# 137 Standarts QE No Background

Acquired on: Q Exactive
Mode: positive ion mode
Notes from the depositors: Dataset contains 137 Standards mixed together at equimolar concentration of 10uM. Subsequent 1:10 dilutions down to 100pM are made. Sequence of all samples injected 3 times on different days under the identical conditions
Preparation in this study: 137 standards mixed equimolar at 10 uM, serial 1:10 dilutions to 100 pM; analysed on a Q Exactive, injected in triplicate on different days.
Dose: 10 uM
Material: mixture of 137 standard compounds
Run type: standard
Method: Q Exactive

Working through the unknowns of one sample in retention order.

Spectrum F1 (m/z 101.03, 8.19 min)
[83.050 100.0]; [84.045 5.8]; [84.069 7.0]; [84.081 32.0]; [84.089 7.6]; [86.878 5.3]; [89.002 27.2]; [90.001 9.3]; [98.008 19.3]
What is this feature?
No confident formula. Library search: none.

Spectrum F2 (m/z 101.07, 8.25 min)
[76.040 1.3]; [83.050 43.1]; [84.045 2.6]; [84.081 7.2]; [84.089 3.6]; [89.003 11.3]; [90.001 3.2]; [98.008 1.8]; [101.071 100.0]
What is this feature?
Small ions: 84.045 C4H6NO+. No confident formula. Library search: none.

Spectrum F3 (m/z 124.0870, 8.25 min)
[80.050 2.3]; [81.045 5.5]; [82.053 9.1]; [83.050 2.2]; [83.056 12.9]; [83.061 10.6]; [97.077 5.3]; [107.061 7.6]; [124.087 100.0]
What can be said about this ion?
Small ions: 97.077 C5H9N2+, 83.061 C4H7N2+, 81.045 C4H5N2+, 80.050 C5H6N+. No confident formula. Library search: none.

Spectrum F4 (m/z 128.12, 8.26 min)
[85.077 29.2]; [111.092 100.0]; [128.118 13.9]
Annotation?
Small ions: 111.092 C6H11N2+, 85.077 C4H9N2+. No confident formula. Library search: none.

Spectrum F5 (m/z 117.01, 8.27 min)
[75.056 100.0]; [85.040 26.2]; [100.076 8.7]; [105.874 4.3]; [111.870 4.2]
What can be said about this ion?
No confident formula. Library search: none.

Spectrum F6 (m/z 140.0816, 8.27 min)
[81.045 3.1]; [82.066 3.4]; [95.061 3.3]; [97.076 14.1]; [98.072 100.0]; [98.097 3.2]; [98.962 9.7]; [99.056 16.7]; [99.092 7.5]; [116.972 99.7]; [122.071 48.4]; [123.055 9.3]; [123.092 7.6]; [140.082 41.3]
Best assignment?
Small ions: 99.056 C4H7N2O+, 97.076 C5H9N2+. No confident formula. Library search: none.

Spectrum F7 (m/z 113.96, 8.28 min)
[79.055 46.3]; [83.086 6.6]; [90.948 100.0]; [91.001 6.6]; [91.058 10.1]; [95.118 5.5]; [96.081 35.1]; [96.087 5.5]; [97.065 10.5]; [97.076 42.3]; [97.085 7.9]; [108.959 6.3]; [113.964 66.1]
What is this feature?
No confident formula. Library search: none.

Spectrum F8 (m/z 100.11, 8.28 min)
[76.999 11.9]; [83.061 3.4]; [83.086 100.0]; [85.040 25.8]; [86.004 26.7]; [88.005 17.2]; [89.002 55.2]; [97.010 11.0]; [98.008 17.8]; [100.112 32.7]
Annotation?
No confident formula. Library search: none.

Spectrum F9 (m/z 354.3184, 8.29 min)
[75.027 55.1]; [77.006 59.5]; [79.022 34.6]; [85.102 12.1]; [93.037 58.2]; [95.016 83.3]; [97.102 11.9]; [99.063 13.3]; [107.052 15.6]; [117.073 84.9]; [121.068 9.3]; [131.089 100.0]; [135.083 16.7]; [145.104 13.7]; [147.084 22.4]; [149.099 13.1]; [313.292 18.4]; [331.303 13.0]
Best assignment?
Small ions: 97.102 C7H13+, 85.102 C6H13+. No confident formula. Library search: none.

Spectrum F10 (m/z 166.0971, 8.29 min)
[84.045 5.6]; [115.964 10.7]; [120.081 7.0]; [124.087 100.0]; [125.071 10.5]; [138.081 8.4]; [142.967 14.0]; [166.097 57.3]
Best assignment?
Small ions: 120.081 C8H10N+, 84.045 C4H6NO+. No confident formula. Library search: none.

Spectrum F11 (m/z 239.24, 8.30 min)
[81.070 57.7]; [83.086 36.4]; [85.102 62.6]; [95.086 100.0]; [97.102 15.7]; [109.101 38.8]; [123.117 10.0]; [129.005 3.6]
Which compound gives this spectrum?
No confident formula. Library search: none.

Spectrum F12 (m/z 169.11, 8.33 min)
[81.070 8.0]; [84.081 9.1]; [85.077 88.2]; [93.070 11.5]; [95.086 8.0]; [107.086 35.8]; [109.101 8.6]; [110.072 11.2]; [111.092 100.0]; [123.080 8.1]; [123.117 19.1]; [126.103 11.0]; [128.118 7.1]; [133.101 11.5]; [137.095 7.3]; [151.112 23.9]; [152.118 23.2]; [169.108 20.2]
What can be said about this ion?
Small ions: 123.117 C9H15+, 111.092 C6H11N2+, 109.101 C8H13+, 107.086 C8H11+, 95.086 C7H11+, 93.070 C7H9+, 85.077 C4H9N2+, 84.081 C5H10N+. No confident formula. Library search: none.

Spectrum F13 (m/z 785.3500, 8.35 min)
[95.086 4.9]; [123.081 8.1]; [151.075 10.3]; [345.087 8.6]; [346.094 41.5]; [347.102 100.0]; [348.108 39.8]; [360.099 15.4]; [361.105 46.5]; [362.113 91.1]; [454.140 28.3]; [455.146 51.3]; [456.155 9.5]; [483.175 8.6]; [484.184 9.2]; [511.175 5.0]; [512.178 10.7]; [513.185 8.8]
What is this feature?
Tentative composition C43H50N3O11+. What was isolated is the M+1 isotope of that ion. (p = 0.62)

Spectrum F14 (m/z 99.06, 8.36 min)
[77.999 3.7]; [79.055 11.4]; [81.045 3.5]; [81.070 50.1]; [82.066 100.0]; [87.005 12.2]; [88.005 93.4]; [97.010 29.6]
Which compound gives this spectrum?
Small ions: 79.055 C6H7+. No confident formula. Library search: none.

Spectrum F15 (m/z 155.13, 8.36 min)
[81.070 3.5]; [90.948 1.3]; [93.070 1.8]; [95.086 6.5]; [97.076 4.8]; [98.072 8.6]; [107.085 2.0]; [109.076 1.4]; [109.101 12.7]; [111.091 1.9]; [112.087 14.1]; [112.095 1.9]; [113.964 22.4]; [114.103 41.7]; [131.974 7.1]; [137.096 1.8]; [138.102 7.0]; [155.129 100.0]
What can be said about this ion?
Small ions: 109.101 C8H13+, 97.076 C5H9N2+, 95.086 C7H11+, 81.070 C6H9+. No confident formula. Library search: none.
